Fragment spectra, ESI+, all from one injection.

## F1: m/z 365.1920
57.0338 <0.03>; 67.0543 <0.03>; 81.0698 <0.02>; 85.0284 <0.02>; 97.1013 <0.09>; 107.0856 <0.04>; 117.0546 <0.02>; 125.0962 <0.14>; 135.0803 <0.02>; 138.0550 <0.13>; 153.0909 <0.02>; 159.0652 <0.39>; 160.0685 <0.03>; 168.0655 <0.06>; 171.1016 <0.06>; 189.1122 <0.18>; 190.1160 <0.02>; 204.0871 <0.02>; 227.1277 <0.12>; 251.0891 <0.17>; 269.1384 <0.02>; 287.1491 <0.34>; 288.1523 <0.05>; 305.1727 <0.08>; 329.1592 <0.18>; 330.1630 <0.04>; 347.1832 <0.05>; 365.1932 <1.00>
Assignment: Candidate ion formulas, none certain: C15H29N2O8+ (score 0.82, explains 68%). The first would be C15H28N2O8 as [M+H]+. Under C15H29N2O8+: assigned ions: 287.1491 C14H23O6+, 269.1384 C14H21O5+, 227.1277 C12H19O4+, 204.0871 C8H14NO5+, 189.1122 C9H17O4+, 171.1016 C9H15O3+, 168.0655 C8H10NO3+, 159.0652 C7H11O4+, 153.0909 C9H13O2+, 138.0550 C7H8NO2+, 135.0803 C9H11O+, 125.0962 C8H13O+, 117.0546 C5H9O3+, 107.0856 C8H11+, 97.1013 C7H13+, 85.0284 C4H5O2+, 81.0698 C6H9+, 67.0543 C5H7+, 57.0338 C3H5O+. Retention time: 5.1 min.

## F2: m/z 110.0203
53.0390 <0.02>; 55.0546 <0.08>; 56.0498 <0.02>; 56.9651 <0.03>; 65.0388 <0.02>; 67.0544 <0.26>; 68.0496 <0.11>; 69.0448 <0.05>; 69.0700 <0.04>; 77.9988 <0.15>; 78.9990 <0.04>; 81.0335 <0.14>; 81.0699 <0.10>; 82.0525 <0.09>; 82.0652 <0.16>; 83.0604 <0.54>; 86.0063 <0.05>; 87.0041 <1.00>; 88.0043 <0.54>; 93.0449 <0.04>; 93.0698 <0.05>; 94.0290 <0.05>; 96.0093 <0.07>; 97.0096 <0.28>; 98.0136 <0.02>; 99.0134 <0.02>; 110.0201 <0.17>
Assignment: Probably not a sample metabolite as such: magnesium adduct ion, MgC2H4N3O+. Retention time: 5.2 min.

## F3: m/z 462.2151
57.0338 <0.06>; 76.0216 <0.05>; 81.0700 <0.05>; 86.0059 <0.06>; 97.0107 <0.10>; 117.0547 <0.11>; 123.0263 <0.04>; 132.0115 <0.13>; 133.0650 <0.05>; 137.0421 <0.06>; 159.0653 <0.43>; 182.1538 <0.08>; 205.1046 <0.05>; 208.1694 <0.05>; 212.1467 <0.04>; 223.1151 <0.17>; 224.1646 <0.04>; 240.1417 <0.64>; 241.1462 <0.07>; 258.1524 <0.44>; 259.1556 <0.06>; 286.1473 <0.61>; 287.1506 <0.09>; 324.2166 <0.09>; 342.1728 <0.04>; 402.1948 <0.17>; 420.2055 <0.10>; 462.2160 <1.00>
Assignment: Candidate ion formulas, none certain: C21H36NO8S+ (score 0.61, explains 93%). Under C21H36NO8S+: peaks explained: 420.2055 C19H34NO7S+, 402.1948 C19H32NO6S+, 342.1728 C17H28NO4S+, 324.2166 C18H30NO4+, 286.1473 C14H24NO3S+, 258.1524 C13H24NO2S+, 240.1417 C13H22NOS+, 224.1646 C13H22NO2+, 223.1151 C13H19OS+, 212.1467 C12H22NS+, 208.1694 C13H22NO+, 205.1046 C13H17S+, 182.1538 C11H20NO+, 159.0653 C7H11O4+, 137.0421 C8H9S+, 133.0650 C9H9O+, 132.0115 C4H6NO2S+, 123.0263 C7H7S+, 117.0547 C5H9O3+, 97.0107 C5H5S+, 86.0059 C3H4NS+, 81.0700 C6H9+, 76.0216 C2H6NS+, 57.0338 C3H5O+. Neutral losses: C2H2O to 420.2055, C2H4O2 to 402.1948. Retention time: 5.0 min.

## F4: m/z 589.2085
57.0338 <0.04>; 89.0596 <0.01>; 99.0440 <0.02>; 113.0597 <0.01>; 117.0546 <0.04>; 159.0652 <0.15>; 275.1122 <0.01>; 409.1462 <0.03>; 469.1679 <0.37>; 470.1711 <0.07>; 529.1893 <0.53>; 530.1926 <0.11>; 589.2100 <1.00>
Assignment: [M+Na]+ of C24H38O15; a weak lead is CC(=O)OCC(COCC(COC(C)=O)OC(COCC(COC(C)=O)OC(C)=O)COC(C)=O)OC(C)=O or something close to it. Retention time: 5.3 min.
Peak formulas, by exact mass: 589.2100: precursor | 529.1893: C22H34NaO13+ (C2H4O2 lost) | 469.1679: C20H30NaO11+ | 409.1462: C18H26NaO9+ | 159.0652: C7H11O4+ | 117.0546: C5H9O3+ | 57.0338: C3H5O+
Possible structures for C24H38O15 [M+Na]+ (probability): 13% CC(=O)OCC(COCC(COC(C)=O)OC(COCC(COC(C)=O)OC(C)=O)COC(C)=O)OC(C)=O | 7% CC(=O)OCC(COC(C)=O)OCC(COC(COC(C)=O)COC(C)=O)OCC(COC(C)=O)OC(C)=O | 6% CC(=O)OCC(COCC(COCC(COC(C)=O)OC(C)=O)OCC(COC(C)=O)OC(C)=O)OC(C)=O (in silico) | 74% none of these

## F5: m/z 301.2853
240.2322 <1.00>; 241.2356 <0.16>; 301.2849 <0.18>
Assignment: Likely lauramidopropyl dimethylamine oxide, CCCCCCCCCCCC(=O)NCCC[N+](C)(C)[O-] or a close isomer (C17H36N2O2, [M+H]+). Likely class: Fatty Acyls. Retention time: 5.3 min.
Peak formulas, by exact mass: 301.2849: precursor | 240.2322: C15H30NO+ (C2H7NO lost)
Possible structures for C17H36N2O2 [M+H]+ (probability): 76% lauramidopropyl dimethylamine oxide, CCCCCCCCCCCC(=O)NCCC[N+](C)(C)[O-] | 24% none of these

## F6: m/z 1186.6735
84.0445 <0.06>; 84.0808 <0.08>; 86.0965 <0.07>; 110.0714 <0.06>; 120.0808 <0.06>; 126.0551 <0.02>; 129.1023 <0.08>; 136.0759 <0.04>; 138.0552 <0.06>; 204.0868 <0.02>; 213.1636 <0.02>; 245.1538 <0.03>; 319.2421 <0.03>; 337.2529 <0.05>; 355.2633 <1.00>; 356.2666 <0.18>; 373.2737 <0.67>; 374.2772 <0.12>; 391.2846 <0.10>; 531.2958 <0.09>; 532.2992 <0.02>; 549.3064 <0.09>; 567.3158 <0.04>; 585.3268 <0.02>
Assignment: [2M+NH4]+ of C30H48O11; a weak lead is CC(CCC(=O)O)C1CCC2C3C(OC4OC(C(=O)O)C(O)C(O)C4O)C(O)C4CC(O)CCC4(C)C3CCC12C or something close to it. Likely class: Steroids and steroid derivatives. This ion alone may not settle the call. Retention time: 5.1 min.
Peak formulas, by exact mass: 391.2846: C24H39O4+ | 373.2737: C24H37O3+ | 355.2633: C24H35O2+ | 337.2529: C24H33O+ | 138.0552: C7H8NO2+ | 136.0759: C8H10NO+ | 120.0808: C8H10N+ | 86.0965: C5H12N+ | 84.0808: C5H10N+ | 84.0445: C4H6NO+

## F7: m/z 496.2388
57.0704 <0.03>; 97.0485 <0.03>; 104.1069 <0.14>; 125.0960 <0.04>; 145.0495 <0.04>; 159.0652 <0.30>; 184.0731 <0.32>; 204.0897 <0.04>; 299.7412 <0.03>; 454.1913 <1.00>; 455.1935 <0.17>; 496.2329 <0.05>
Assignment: Neutral losses: C3H6 to 454.1913. Fragments with one fitting formula: 159.0652 C7H11O4+, 104.1069 C5H14NO+. Retention time: 4.9 min.

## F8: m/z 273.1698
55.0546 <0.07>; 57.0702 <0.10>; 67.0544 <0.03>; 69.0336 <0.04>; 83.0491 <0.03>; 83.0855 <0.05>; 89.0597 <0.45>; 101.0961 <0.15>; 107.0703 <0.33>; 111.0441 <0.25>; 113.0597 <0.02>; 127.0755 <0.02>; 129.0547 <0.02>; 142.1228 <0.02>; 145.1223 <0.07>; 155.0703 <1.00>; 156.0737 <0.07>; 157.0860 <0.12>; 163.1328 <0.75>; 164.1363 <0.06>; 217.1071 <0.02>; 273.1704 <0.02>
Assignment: Ion formula probably C14H25O5+. Retention time: 5.0 min.
Peak formulas, by exact mass: 273.1704: precursor | 163.1328: C8H19O3+ | 157.0860: C8H13O3+ | 155.0703: C8H11O3+ | 145.1223: C8H17O2+ | 111.0441: C6H7O2+ | 107.0703: C4H11O3+ | 101.0961: C6H13O+ | 89.0597: C4H9O2+ | 83.0855: C6H11+ | 69.0336: C4H5O+ | 57.0702: C4H9+ | 55.0546: C4H7+
Possible structures for C14H26O6 [M+H-H2O]+ (probability): 14% 6-[2-(2-butoxyethoxy)ethoxy]-6-oxohexanoic acid, CCCCOCCOCCOC(=O)CCCCC(=O)O | 86% none of these

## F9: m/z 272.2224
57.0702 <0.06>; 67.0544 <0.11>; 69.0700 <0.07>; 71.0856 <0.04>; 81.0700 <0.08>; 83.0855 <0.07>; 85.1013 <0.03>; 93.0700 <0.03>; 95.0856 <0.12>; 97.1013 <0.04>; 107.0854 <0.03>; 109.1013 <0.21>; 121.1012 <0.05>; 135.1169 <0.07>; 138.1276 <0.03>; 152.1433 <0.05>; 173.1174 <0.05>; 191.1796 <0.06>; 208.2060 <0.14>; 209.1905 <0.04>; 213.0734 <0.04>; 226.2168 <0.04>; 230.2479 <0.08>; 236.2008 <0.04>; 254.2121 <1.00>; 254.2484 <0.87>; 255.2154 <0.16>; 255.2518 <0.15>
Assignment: [M+H]+ of C15H29NO3; a weak lead is Gly-C13:0, CCCCCCCCCCCCC(=O)NCC(=O)O or something close to it. Retention time: 5.6 min.
Peak formulas, by exact mass: 254.2121: C15H28NO2+ (H2O lost) | 226.2168: C14H28NO+ (CH2O2 lost) | 209.1905: C14H25O+ (CH5NO2 lost) | 208.2060: C14H26N+ (CH2O2 + H2O lost) | 191.1796: C14H23+ (CH7NO3 lost) | 173.1174: C9H17O3+ (C6H13N lost) | 152.1433: C10H18N+ | 135.1169: C10H15+ | 121.1012: C9H13+ | 109.1013: C8H13+ | 97.1013: C7H13+ | 95.0856: C7H11+ | 83.0855: C6H11+ | 81.0700: C6H9+ | 69.0700: C5H9+ | 67.0544: C5H7+ | 57.0702: C4H9+

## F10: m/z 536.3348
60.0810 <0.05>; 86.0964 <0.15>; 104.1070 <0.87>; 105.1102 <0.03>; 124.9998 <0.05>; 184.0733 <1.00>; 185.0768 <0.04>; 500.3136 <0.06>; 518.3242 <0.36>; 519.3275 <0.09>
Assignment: Tentatively the lipid LPC 18:2;O (C26H50NO8P, [M+H]+). Retention time: 5.4 min.
Peak formulas, by exact mass: 518.3242: C26H49NO7P+ (H2O lost) | 500.3136: C26H47NO6P+ (2 H2O lost) | 184.0733: C5H15NO4P+ | 124.9998: C2H6O4P+ | 104.1070: C5H14NO+ | 86.0964: C5H12N+ | 60.0810: C3H10N+

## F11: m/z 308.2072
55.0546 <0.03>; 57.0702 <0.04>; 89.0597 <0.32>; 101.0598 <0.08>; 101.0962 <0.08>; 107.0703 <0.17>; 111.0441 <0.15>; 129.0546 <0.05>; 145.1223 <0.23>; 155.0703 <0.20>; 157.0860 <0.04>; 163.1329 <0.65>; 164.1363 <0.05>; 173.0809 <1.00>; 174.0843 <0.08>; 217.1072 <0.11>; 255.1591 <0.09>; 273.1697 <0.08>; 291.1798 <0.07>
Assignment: Ion formula C14H30NO6+; adduct and structure open. Retention time: 4.9 min.
Peak formulas, by exact mass: 291.1798: C14H27O6+ (NH3 lost) | 273.1697: C14H25O5+ (H2O + NH3 lost) | 255.1591: C14H23O4+ (2 H2O + NH3 lost) | 163.1329: C8H19O3+ | 157.0860: C8H13O3+ | 155.0703: C8H11O3+ | 145.1223: C8H17O2+ | 129.0546: C6H9O3+ | 111.0441: C6H7O2+ | 107.0703: C4H11O3+ | 101.0962: C6H13O+ | 101.0598: C5H9O2+ | 89.0597: C4H9O2+ | 57.0702: C4H9+

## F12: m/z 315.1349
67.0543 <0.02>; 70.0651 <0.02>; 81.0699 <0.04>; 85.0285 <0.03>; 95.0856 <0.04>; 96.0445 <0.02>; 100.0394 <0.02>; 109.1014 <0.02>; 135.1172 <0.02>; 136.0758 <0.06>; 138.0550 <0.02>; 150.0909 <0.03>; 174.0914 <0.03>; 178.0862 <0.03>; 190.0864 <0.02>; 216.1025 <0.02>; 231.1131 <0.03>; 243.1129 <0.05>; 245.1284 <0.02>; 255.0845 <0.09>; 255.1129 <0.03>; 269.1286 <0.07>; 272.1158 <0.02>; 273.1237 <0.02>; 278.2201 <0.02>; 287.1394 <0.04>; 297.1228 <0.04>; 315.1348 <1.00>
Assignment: Ion formula probably C17H19N2O4+. Retention time: 5.1 min.
Peak formulas, by exact mass: 315.1348: precursor | 297.1228: C17H17N2O3+ (H2O lost) | 287.1394: C16H19N2O3+ (CO lost) | 273.1237: C15H17N2O3+ (C2H2O lost) | 272.1158: C15H16N2O3+• | 269.1286: C16H17N2O2+ (CH2O2 lost) | 255.1129: C15H15N2O2+ (C2H4O2 lost) | 245.1284: C14H17N2O2+ (C3H2O2 lost) | 243.1129: C14H15N2O2+ (C3H4O2 lost) | 231.1131: C13H15N2O2+ (C4H4O2 lost) | 216.1025: C13H14NO2+ (C4H5NO2 lost) | 190.0864: C11H12NO2+ | 178.0862: C10H12NO2+ | 174.0914: C11H12NO+ | 150.0909: C9H12NO+ | 138.0550: C7H8NO2+ | 136.0758: C8H10NO+ | 135.1172: C10H15+ | 109.1014: C8H13+ | 100.0394: C4H6NO2+ | 96.0445: C5H6NO+ | 95.0856: C7H11+ | 85.0285: C4H5O2+ | 81.0699: C6H9+ | 70.0651: C4H8N+ | 67.0543: C5H7+

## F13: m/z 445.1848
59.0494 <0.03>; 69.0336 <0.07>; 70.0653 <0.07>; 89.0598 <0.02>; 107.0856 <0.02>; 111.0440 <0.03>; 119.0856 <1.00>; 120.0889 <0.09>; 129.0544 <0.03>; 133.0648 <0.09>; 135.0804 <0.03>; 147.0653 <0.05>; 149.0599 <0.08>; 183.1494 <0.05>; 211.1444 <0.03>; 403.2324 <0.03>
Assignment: C24H29O8+; most likely C24H28O8 as [M+H]+. No structure assigned. Retention time: 5.0 min.
Peak formulas, by exact mass: 149.0599: C9H9O2+ | 147.0653: C6H11O4+ | 133.0648: C9H9O+ | 119.0856: C9H11+ | 69.0336: C4H5O+

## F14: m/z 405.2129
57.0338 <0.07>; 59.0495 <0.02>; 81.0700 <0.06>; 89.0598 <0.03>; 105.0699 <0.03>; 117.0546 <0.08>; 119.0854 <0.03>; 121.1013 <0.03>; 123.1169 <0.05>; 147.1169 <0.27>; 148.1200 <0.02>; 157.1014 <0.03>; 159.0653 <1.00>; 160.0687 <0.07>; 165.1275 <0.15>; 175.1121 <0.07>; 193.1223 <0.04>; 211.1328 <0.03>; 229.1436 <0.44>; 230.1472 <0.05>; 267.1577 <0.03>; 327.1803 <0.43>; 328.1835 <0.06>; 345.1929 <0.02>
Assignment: Ion formula probably C19H33O9+. Retention time: 5.0 min.
Peak formulas, by exact mass: 327.1803: C17H27O6+ (C2H6O3 lost) | 229.1436: C12H21O4+ | 193.1223: C12H17O2+ | 175.1121: C12H15O+ | 165.1275: C11H17O+ | 159.0653: C7H11O4+ | 147.1169: C11H15+ | 123.1169: C9H15+ | 117.0546: C5H9O3+ | 81.0700: C6H9+ | 57.0338: C3H5O+

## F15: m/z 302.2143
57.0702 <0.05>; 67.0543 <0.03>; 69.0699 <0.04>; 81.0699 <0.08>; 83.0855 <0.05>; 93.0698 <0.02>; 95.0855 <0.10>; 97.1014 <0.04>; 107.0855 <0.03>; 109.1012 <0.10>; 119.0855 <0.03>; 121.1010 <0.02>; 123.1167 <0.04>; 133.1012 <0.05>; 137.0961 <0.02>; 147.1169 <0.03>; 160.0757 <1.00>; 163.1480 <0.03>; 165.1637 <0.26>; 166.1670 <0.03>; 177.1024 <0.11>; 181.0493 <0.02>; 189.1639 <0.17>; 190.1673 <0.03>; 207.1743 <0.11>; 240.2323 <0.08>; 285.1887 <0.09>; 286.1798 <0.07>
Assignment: Ion formula C16H32NO2S+; adduct and structure open. This scan alone may not settle the call. Retention time: 5.4 min.

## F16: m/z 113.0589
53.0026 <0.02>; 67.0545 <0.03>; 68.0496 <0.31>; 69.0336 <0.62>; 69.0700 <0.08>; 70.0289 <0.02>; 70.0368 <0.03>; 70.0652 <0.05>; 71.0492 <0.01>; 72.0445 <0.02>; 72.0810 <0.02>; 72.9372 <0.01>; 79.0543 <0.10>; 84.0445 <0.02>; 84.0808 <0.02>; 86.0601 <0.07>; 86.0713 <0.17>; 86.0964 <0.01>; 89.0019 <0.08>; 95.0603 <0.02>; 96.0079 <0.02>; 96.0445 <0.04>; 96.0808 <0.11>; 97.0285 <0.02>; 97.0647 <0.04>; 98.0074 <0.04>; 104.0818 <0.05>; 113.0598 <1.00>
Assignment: Neutral losses: CO2 to 69.0700. Fragments with one fitting formula: 97.0647 C6H9O+, 79.0543 C6H7+, 69.0700 C5H9+, 69.0336 C4H5O+, 68.0496 C4H6N+. Retention time: 5.0 min.

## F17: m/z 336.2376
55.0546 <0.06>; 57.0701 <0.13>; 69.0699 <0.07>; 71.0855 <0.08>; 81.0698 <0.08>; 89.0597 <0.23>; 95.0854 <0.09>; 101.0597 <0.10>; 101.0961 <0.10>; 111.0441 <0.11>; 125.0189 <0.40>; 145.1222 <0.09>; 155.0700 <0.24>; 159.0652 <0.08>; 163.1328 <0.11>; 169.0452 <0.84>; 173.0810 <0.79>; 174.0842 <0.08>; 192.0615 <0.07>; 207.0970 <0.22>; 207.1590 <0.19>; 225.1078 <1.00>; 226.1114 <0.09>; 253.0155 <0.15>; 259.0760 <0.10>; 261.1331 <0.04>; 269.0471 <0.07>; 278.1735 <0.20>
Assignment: Fragments with one fitting formula: 163.1328 C8H19O3+, 145.1222 C8H17O2+, 111.0441 C6H7O2+, 101.0961 C6H13O+, 101.0597 C5H9O2+, 95.0854 C7H11+, 89.0597 C4H9O2+, 81.0698 C6H9+, 71.0855 C5H11+, 69.0699 C5H9+, 57.0701 C4H9+, 55.0546 C4H7+. Retention time: 5.0 min.

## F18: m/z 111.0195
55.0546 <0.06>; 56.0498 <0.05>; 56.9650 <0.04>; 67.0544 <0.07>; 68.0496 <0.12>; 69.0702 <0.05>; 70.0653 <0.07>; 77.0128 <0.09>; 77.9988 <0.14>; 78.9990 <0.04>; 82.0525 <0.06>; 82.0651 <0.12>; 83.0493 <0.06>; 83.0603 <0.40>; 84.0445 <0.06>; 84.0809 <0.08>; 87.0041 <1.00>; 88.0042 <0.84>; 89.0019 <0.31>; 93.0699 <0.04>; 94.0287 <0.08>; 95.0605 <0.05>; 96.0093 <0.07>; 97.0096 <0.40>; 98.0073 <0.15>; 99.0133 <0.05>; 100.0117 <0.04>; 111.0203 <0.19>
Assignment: No annotation. Retention time: 5.3 min.

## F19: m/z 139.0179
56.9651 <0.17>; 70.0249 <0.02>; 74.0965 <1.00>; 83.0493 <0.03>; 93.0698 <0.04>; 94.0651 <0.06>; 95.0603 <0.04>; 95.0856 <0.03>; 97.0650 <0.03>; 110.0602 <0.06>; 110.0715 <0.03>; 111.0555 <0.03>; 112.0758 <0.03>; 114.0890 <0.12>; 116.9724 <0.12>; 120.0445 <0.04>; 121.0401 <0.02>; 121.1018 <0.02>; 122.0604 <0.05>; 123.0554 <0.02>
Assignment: Not annotated. Retention time: 5.5 min.

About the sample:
Sample origin: Baboon
Mass spectrometer: Q Exactive
Preparation in this study: Polar C18 column, positive polarity, Q Exactive Plus, data-dependent MS2.
Study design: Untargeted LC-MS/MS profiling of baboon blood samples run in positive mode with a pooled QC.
Run details: method: Polar C18, positive polarity, Q Exactive Plus, ddMS2; material: blood
Project: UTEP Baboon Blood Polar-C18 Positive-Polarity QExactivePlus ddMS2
